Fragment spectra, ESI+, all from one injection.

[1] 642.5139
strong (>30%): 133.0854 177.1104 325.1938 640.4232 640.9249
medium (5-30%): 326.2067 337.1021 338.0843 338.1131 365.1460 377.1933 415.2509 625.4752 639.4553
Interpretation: Best ion formula, uncertain: C33H72NO10+. Retention 8.7 min.

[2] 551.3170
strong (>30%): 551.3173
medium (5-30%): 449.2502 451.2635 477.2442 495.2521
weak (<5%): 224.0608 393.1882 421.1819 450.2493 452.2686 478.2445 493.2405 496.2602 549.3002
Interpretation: Likely formula C28H48O9 ([M+Na]+, ion C28H48NaO9+). Another ion of the same compound would help confirm this. (p = 0.79). Retention 8.8 min.
Peak assignments: 393.1882 C19H30NaO7+; 421.1819 C20H30NaO8+; 451.2635 C23H40NaO7+; 477.2442 C24H38NaO8+ (loss of C4H10O); 493.2405 C24H38NaO9+ (loss of C4H10); 551.3173 C28H48NaO9+ precursor

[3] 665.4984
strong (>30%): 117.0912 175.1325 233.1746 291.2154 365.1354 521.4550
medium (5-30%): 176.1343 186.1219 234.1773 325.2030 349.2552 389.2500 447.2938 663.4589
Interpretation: Fragments with one fitting formula: 117.0912 C6H13O2+. Retention 8.8 min.

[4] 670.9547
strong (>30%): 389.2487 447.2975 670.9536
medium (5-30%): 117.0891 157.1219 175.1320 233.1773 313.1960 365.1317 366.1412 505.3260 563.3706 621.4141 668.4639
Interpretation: Fragments with one fitting formula: 157.1219 C9H17O2+. Retention 8.8 min.

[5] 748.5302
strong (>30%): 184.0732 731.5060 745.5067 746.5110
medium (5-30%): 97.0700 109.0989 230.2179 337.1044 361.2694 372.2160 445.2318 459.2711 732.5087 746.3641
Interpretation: Losses from the precursor: NH3 to 731.5060. Candidate ion formulas, none certain: C38H74N3O11+, score 0.28. Retention 8.8 min.

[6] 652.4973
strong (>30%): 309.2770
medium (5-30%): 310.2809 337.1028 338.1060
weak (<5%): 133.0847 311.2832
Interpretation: Tentatively CCCCCCCCC=CCCCCCCCC(=O)OCCOCCOCCOCCOCCOCCOCCOCCO or a related isomer (C34H66O10, [M+NH4]+). (p = 0.59). Retention 8.9 min.
Possible structures for C34H66O10 [M+NH4]+ (probability): CCCCCCCCC=CCCCCCCCC(=O)OCCOCCOCCOCCOCCOCCOCCOCCO, p=59%; other, p=41%
Peak assignments: 309.2770 C20H37O2+

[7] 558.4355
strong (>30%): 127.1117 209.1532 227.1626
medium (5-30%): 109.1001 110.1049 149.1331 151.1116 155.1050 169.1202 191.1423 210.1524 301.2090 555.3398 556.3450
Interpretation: Best ion formula, uncertain: C31H60NO7+. (p = 0.57). Retention 8.9 min.
Peak assignments: 109.1001 C8H13+; 127.1117 C8H15O+; 151.1116 C10H15O+; 191.1423 C13H19O+; 209.1532 C13H21O2+; 227.1626 C13H23O3+

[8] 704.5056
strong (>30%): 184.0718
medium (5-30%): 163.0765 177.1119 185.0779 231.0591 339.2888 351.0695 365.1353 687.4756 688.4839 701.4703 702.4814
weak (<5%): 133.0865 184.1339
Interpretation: Candidate ion formulas, none certain: C39H71NNaO8+, score 0.18. Retention 8.9 min.

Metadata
Organism or sample type: Homo sapiens
Acquired on: maXis
Study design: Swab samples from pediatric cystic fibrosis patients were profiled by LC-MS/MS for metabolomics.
Clinical group: pediatric cystic fibrosis
Method: maXis LC-MS/MS
Data set: Pediatric CF samples
Keywords: Cystic fibrosis, pediatric
